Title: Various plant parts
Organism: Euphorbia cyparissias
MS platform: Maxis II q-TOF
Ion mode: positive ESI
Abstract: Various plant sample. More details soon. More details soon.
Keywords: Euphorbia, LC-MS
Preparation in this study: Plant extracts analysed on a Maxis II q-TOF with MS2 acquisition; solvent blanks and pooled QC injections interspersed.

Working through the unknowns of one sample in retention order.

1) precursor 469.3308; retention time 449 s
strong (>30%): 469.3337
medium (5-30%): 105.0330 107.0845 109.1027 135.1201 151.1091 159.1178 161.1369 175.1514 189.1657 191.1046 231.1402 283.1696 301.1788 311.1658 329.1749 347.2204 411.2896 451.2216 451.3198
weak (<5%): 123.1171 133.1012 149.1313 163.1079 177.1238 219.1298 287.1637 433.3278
Ion formula probably C30H45O4+. Confidence 0.78.
Peak assignments: 105.0330 = C7H5O+; 107.0845 = C8H11+; 109.1027 = C8H13+; 123.1171 = C9H15+; 149.1313 = C11H17+; 159.1178 = C12H15+; 191.1046 = C12H15O2+; 231.1402 = C15H19O2+; 283.1696 = C19H23O2+; 287.1637 = C18H23O3+; 301.1788 = C19H25O3+; 311.1658 = C20H23O3+; 329.1749 = C20H25O4+; 347.2204 = C21H31O4+; 411.2896 = C27H39O3+ (loss of C3H6O); 451.3198 = C30H43O3+ (loss of H2O); 469.3337 = C30H45O4+ precursor

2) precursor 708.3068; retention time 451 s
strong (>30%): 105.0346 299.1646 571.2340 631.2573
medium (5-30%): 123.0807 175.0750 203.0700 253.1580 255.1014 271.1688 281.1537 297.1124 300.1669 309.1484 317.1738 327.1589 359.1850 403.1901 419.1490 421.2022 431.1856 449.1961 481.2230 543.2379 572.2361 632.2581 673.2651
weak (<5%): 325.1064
Likely formula C38H42O12 ([M+NH4]+, ion C38H46NO12+). A better scan would help confirm this. Confidence 0.92.
Peak assignments: 105.0346 = C7H5O+; 123.0807 = C8H11O+; 175.0750 = C11H11O2+; 203.0700 = C12H11O3+; 253.1580 = C18H21O+; 255.1014 = C16H15O3+; 271.1688 = C18H23O2+; 281.1537 = C19H21O2+; 297.1124 = C18H17O4+; 299.1646 = C19H23O3+; 309.1484 = C20H21O3+; 317.1738 = C19H25O4+; 325.1064 = C19H17O5+; 327.1589 = C20H23O4+; 359.1850 = C21H27O5+; 403.1901 = C26H27O4+; 571.2340 = C34H35O8+; 631.2573 = C36H39O10+ (loss of C2H7NO2); 673.2651 = C38H41O11+ (loss of H2O + NH3)

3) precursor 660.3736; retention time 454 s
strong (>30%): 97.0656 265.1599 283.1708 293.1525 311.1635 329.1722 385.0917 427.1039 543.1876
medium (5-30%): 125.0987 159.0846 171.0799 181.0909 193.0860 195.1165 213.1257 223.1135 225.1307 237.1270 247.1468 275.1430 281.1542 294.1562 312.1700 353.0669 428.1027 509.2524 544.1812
Ion formula probably C36H54NO10+. Confidence 0.64.
Ranked candidates for C36H53NO10 [M+H]+: CC=CC=CC1OC(O)(C(CC)C(=O)NCC=CC=C(C)C(OC)C(C)C2CC(O)C(C=CC=CC=CC(=O)O)O2)CC(O)C1(C)O 0.17; CC=CC=CC1OC(O)(C(C)C(=O)NCC=CC=C(C)C(OC)C(C)C2CC(O)C(C=CC=CC=CC(=O)O)O2)C(O)C(O)C1(C)C 0.05; none of these 0.78
Peak assignments: 97.0656 = C6H9O+; 171.0799 = C12H11O+; 193.0860 = C11H13O3+; 195.1165 = C15H15+; 213.1257 = C15H17O+; 223.1135 = C16H15O+; 225.1307 = C9H21O6+; 237.1270 = C17H17O+; 247.1468 = C19H19+; 265.1599 = C19H21O+; 275.1430 = C20H19O+; 281.1542 = C19H21O2+; 283.1708 = C19H23O2+; 293.1525 = C20H21O2+; 311.1635 = C20H23O3+; 329.1722 = C20H25O4+; 353.0669 = C19H13O7+

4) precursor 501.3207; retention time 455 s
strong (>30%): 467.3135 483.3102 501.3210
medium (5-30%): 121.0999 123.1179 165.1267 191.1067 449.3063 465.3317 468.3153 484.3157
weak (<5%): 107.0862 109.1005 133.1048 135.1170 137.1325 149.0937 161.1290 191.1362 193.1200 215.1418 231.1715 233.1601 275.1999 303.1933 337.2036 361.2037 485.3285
Ion formula probably C30H45O6+. A better scan would help confirm this. Confidence 0.79.
Peak assignments: 107.0862 = C8H11+; 109.1005 = C8H13+; 123.1179 = C9H15+; 135.1170 = C10H15+; 137.1325 = C10H17+; 165.1267 = C11H17O+; 191.1067 = C12H15O2+; 193.1200 = C12H17O2+; 215.1418 = C15H19O+; 231.1715 = C16H23O+; 275.1999 = C18H27O2+; 303.1933 = C19H27O3+; 337.2036 = C19H29O5+; 361.2037 = C21H29O5+; 483.3102 = C30H43O5+ (loss of H2O); 501.3210 = C30H45O6+ precursor

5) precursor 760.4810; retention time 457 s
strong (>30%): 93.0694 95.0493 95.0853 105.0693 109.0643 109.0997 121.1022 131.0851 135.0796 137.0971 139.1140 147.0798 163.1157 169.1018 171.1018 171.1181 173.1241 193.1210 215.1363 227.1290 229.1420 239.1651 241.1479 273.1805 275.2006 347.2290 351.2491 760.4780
Ion formula probably C39H70NO13+. A better scan would help confirm this. Confidence 0.75.
Peak assignments: 93.0694 = C7H9+; 95.0493 = C6H7O+; 95.0853 = C7H11+; 105.0693 = C8H9+; 109.0643 = C7H9O+; 109.0997 = C8H13+; 131.0851 = C10H11+; 135.0796 = C9H11O+; 137.0971 = C9H13O+; 147.0798 = C10H11O+; 169.1018 = C13H13+; 171.1018 = C9H15O3+; 171.1181 = C13H15+; 193.1210 = C12H17O2+; 227.1290 = C12H19O4+; 229.1420 = C12H21O4+; 239.1651 = C14H23O3+; 275.2006 = C18H27O2+; 351.2491 = C21H35O4+; 760.4780 = C39H70NO13+ precursor

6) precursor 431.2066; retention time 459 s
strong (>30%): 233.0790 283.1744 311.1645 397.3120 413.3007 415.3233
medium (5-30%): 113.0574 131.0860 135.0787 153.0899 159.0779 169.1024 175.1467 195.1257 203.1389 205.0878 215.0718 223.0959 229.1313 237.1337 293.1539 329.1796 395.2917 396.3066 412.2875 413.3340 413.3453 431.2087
Ion formula probably C24H31O7+. Some main peaks are unassigned, so the spectrum may be mixed.

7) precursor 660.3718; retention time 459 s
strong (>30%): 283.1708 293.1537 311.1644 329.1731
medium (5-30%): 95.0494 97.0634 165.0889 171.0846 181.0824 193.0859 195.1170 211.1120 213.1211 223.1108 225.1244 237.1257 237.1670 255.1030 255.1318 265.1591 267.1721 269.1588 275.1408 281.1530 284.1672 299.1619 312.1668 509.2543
Ion formula probably C36H54NO10+. Confidence 0.82.
Peak assignments: 95.0494 = C6H7O+; 97.0634 = C6H9O+; 165.0889 = C10H13O2+; 193.0859 = C11H13O3+; 195.1170 = C15H15+; 211.1120 = C15H15O+; 223.1108 = C16H15O+; 225.1244 = C16H17O+; 237.1257 = C17H17O+; 237.1670 = C11H25O5+; 255.1030 = C16H15O3+; 265.1591 = C19H21O+; 267.1721 = C19H23O+; 269.1588 = C11H25O7+; 275.1408 = C20H19O+; 281.1530 = C19H21O2+; 283.1708 = C19H23O2+; 293.1537 = C20H21O2+; 299.1619 = C19H23O3+; 311.1644 = C20H23O3+; 329.1731 = C20H25O4+

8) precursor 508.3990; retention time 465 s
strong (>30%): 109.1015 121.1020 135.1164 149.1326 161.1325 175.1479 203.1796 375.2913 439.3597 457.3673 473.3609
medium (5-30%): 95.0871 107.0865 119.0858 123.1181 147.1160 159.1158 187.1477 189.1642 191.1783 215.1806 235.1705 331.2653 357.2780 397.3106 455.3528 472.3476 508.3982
Ion formula C30H54NO5+; adduct and structure open. Confidence 1.00.
Peak assignments: 95.0871 = C7H11+; 107.0865 = C8H11+; 109.1015 = C8H13+; 119.0858 = C9H11+; 123.1181 = C9H15+; 135.1164 = C10H15+; 147.1160 = C11H15+; 149.1326 = C11H17+; 159.1158 = C12H15+; 161.1325 = C12H17+; 175.1479 = C13H19+; 187.1477 = C14H19+; 189.1642 = C14H21+; 191.1783 = C14H23+; 203.1796 = C15H23+; 215.1806 = C16H23+; 235.1705 = C15H23O2+; 331.2653 = C22H35O2+; 397.3106 = C27H41O2+; 455.3528 = C30H47O3+ (loss of 2 H2O + NH3); 473.3609 = C30H49O4+ (loss of H2O + NH3); 508.3982 = C30H54NO5+ precursor

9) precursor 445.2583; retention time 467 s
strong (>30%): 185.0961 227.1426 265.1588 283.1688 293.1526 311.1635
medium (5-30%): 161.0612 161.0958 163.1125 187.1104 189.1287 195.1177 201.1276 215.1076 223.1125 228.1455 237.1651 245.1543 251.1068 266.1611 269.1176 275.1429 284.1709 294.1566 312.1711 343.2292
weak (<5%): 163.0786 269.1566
Ion formula probably C26H37O6+. Confidence 0.54.
Peak assignments: 161.0612 = C10H9O2+; 161.0958 = C11H13O+; 163.1125 = C11H15O+; 185.0961 = C13H13O+; 187.1104 = C13H15O+; 189.1287 = C13H17O+; 195.1177 = C15H15+; 201.1276 = C14H17O+; 215.1076 = C14H15O2+; 223.1125 = C16H15O+; 227.1426 = C16H19O+; 237.1651 = C18H21+; 245.1543 = C16H21O2+; 265.1588 = C19H21O+; 269.1176 = C17H17O3+; 283.1688 = C19H23O2+; 311.1635 = C20H23O3+; 343.2292 = C22H31O3+

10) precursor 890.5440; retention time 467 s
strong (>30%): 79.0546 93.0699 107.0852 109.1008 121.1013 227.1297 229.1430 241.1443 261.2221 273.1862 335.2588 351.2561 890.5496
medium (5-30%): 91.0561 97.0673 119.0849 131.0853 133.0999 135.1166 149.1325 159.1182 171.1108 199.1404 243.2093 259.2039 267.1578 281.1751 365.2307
Ion formula probably C45H80NO16+. Confidence 0.53.
Peak assignments: 79.0546 = C6H7+; 93.0699 = C7H9+; 107.0852 = C8H11+; 109.1008 = C8H13+; 119.0849 = C9H11+; 131.0853 = C10H11+; 135.1166 = C10H15+; 149.1325 = C11H17+; 159.1182 = C12H15+; 229.1430 = C12H21O4+; 241.1443 = C13H21O4+; 243.2093 = C18H27+; 259.2039 = C18H27O+; 261.2221 = C18H29O+; 267.1578 = C15H23O4+; 273.1862 = C18H25O2+; 281.1751 = C16H25O4+; 335.2588 = C21H35O3+; 365.2307 = C21H33O5+; 890.5496 = C45H80NO16+ precursor

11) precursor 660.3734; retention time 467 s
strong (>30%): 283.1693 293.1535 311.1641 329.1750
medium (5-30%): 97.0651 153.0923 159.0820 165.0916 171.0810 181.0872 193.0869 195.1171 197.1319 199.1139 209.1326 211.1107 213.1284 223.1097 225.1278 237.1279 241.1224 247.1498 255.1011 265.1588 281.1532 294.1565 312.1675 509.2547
Ion formula probably C36H54NO10+. Confidence 0.82.
Peak assignments: 97.0651 = C6H9O+; 153.0923 = C9H13O2+; 165.0916 = C10H13O2+; 171.0810 = C12H11O+; 181.0872 = C10H13O3+; 193.0869 = C11H13O3+; 195.1171 = C15H15+; 197.1319 = C15H17+; 209.1326 = C16H17+; 211.1107 = C15H15O+; 213.1284 = C15H17O+; 223.1097 = C16H15O+; 225.1278 = C16H17O+; 237.1279 = C17H17O+; 241.1224 = C16H17O2+; 247.1498 = C19H19+; 255.1011 = C16H15O3+; 265.1588 = C19H21O+; 281.1532 = C19H21O2+; 283.1693 = C19H23O2+; 293.1535 = C20H21O2+; 311.1641 = C20H23O3+; 329.1750 = C20H25O4+

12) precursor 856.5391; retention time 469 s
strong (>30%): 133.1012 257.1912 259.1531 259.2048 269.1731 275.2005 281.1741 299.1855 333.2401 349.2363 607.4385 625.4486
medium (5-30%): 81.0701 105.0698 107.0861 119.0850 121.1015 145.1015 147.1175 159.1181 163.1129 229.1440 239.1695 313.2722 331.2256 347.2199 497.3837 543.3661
Fragments with one fitting formula: 107.0861 C8H11+.

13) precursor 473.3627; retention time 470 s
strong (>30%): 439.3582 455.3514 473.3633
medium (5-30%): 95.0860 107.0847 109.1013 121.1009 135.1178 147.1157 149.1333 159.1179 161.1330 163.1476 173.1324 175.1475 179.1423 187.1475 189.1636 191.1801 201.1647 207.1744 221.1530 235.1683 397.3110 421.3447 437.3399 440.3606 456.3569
Ion formula C30H49O4+; adduct and structure open. Likely class: Prenol lipids. A better scan would help confirm this. Confidence 0.95.
Peak assignments: 95.0860 = C7H11+; 107.0847 = C8H11+; 109.1013 = C8H13+; 135.1178 = C10H15+; 147.1157 = C11H15+; 149.1333 = C11H17+; 159.1179 = C12H15+; 161.1330 = C12H17+; 163.1476 = C12H19+; 173.1324 = C13H17+; 175.1475 = C13H19+; 179.1423 = C12H19O+; 187.1475 = C14H19+; 189.1636 = C14H21+; 191.1801 = C14H23+; 201.1647 = C15H21+; 207.1744 = C14H23O+; 221.1530 = C14H21O2+; 235.1683 = C15H23O2+; 397.3110 = C27H41O2+ (loss of C3H8O2); 437.3399 = C30H45O2+ (loss of 2 H2O); 455.3514 = C30H47O3+ (loss of H2O); 473.3633 = C30H49O4+ precursor

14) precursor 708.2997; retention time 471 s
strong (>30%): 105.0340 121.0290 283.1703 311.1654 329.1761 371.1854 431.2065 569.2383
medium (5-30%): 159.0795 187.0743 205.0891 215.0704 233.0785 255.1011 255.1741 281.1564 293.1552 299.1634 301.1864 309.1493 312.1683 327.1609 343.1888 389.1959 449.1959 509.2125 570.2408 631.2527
Ranked ion formulas (unconfirmed): C38H46NO12+ (100% of fragment height).

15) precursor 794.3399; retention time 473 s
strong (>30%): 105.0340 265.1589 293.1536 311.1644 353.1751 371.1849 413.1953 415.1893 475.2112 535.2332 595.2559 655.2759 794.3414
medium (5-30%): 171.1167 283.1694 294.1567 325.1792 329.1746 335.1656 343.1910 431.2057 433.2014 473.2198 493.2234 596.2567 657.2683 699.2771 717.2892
[M+NH4]+ of C42H48O14; a weak lead is Trigoheterin B, C=C(C)C1(OC(C)=O)C(OC(=O)c2ccccc2)C(C)C2(O)C(C(OC(C)=O)C3(C)OC4(C(OC(=O)c5ccccc5)C(C)CC24)C3OC(C)=O)C1OC(C)=O or something close to it. Confidence 0.51.
Peak assignments: 105.0340 = C7H5O+; 171.1167 = C13H15+; 265.1589 = C19H21O+; 283.1694 = C19H23O2+; 293.1536 = C20H21O2+; 311.1644 = C20H23O3+; 325.1792 = C21H25O3+; 329.1746 = C20H25O4+; 343.1910 = C21H27O4+; 353.1751 = C22H25O4+; 371.1849 = C22H27O5+; 413.1953 = C24H29O6+; 415.1893 = C27H27O4+; 431.2057 = C24H31O7+; 595.2559 = C33H39O10+; 655.2759 = C35H43O12+; 657.2683 = C38H41O10+; 699.2771 = C40H43O11+ (loss of C2H9NO3); 717.2892 = C40H45O12+ (loss of C2H7NO2); 794.3414 = C42H52NO14+ precursor

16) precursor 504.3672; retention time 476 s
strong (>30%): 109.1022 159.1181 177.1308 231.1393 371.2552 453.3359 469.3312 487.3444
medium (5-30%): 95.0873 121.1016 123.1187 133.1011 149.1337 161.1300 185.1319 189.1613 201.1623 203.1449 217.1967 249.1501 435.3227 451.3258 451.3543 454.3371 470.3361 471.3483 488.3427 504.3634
Ion formula C30H50NO5+; adduct and structure open. Confidence 1.00.
Peak assignments: 109.1022 = C8H13+; 149.1337 = C11H17+; 159.1181 = C12H15+; 185.1319 = C14H17+; 189.1613 = C14H21+; 201.1623 = C15H21+; 203.1449 = C14H19O+; 217.1967 = C16H25+; 231.1393 = C15H19O2+; 371.2552 = C24H35O3+; 469.3312 = C30H45O4+ (loss of H2O + NH3); 487.3444 = C30H47O5+ (loss of NH3); 504.3634 = C30H50NO5+ precursor

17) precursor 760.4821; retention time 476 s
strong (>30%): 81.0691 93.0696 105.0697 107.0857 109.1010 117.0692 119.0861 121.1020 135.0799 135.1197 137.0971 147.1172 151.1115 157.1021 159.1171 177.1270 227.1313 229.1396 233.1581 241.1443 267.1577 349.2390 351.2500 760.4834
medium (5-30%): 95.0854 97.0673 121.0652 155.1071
No confident match or formula.

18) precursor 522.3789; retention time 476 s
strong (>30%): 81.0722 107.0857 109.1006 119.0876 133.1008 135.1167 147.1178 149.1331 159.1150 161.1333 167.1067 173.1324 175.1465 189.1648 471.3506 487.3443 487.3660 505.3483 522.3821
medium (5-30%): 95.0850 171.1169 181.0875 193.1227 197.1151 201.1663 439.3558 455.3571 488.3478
Ion formula probably C30H52NO6+. Confidence 0.57.
Peak assignments: 95.0850 = C7H11+; 107.0857 = C8H11+; 109.1006 = C8H13+; 135.1167 = C10H15+; 147.1178 = C11H15+; 149.1331 = C11H17+; 159.1150 = C12H15+; 161.1333 = C12H17+; 167.1067 = C10H15O2+; 171.1169 = C13H15+; 173.1324 = C13H17+; 175.1465 = C13H19+; 189.1648 = C14H21+; 193.1227 = C12H17O2+; 197.1151 = C11H17O3+; 487.3443 = C30H47O5+ (loss of H2O + NH3); 505.3483 = C30H49O6+ (loss of NH3); 522.3821 = C30H52NO6+ precursor

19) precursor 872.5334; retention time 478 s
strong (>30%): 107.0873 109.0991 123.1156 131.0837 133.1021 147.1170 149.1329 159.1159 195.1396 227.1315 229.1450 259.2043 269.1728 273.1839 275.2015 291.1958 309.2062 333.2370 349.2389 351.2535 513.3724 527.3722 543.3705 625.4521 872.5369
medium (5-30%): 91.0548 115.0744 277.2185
Ion formula probably C45H78NO15+. A better scan would help confirm this. Confidence 0.72.
Peak assignments: 91.0548 = C7H7+; 109.0991 = C8H13+; 115.0744 = C6H11O2+; 123.1156 = C9H15+; 131.0837 = C10H11+; 147.1170 = C11H15+; 149.1329 = C11H17+; 159.1159 = C12H15+; 195.1396 = C12H19O2+; 229.1450 = C12H21O4+; 259.2043 = C18H27O+; 269.1728 = C15H25O4+; 273.1839 = C18H25O2+; 275.2015 = C18H27O2+; 277.2185 = C18H29O2+; 291.1958 = C18H27O3+; 309.2062 = C18H29O4+; 349.2389 = C21H33O4+; 351.2535 = C21H35O4+; 513.3724 = C29H53O7+; 625.4521 = C32H65O11+; 872.5369 = C45H78NO15+ precursor
